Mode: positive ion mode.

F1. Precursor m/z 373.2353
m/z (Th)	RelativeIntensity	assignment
60.0812	6.7
85.0286	82.0	C4H5O2+
373.2349	100.0	C21H34NaO4+ precursor
Best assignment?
Ion formula probably C21H34NaO4+. This ion alone may not settle the call. RT = 364 s

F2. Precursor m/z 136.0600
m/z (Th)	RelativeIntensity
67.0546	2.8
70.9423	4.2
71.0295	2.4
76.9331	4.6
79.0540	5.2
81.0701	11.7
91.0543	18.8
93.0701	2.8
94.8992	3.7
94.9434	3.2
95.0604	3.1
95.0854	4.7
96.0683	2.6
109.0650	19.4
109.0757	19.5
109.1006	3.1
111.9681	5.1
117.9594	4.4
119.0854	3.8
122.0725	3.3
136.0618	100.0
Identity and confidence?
Fragments with one fitting formula: 67.0546 C5H7+. RT = 366 s

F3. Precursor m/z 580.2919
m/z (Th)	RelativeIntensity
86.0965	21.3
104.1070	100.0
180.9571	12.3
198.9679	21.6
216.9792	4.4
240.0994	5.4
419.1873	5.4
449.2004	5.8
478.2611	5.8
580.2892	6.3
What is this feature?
Ranked ion formulas (unconfirmed): C28H47NNaO8S+ 0.17. Fragments with one fitting formula: 104.1070 C5H14NO+, 86.0965 C5H12N+. RT = 367 s

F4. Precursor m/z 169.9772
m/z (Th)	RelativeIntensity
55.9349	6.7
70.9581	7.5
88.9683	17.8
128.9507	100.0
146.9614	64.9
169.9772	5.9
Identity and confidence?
Likely inorganic or metal-containing ion. RT = 369 s

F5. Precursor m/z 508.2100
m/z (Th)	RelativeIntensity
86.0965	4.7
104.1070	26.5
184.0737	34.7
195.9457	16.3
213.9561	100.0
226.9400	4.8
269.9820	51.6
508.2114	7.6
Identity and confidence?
Ranked ion formulas (unconfirmed): C18H35N3NaO12+ 0.14. Fragments with one fitting formula: 104.1070 C5H14NO+. RT = 370 s

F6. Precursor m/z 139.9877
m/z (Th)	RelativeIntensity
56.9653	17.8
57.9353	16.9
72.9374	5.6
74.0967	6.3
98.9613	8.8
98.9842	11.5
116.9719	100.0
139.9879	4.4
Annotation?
Likely inorganic or metal-containing ion. RT = 372 s

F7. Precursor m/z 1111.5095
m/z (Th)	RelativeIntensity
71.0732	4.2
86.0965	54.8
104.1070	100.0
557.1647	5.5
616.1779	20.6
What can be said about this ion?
Fragments with one fitting formula: 104.1070 C5H14NO+, 86.0965 C5H12N+. RT = 373 s

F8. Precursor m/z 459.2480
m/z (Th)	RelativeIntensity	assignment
57.0703	4.4	C4H9+
71.0857	4.5	C5H11+
95.0854	2.7	C7H11+
146.9818	55.5	C2H5NaO4P+
313.2737	24.9	C19H37O3+
422.2452	2.4
459.2484	100.0	C21H41NaO7P+ precursor
Annotation?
Ion formula probably C21H41NaO7P+. Likely class: Glycerophospholipids. RT = 373 s.
Chance of each structure for C21H41O7P [M+Na]+: CCCCCCCCCCCCCCCC(=O)OCC(O)COP1(=O)OCCO1 (in silico): 12%; something else: 88%

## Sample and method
Sample origin: Mus musculus
Mass spectrometer: Q Exactive
Study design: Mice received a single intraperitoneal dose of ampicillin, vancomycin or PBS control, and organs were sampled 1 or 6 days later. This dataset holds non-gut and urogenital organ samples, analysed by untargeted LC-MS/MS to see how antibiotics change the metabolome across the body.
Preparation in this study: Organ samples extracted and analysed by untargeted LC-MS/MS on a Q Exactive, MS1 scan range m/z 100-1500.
Sex: female
Material: blood
Dataset: ABX 3D Mouse Plates 22-28
Keywords: 3DMouse
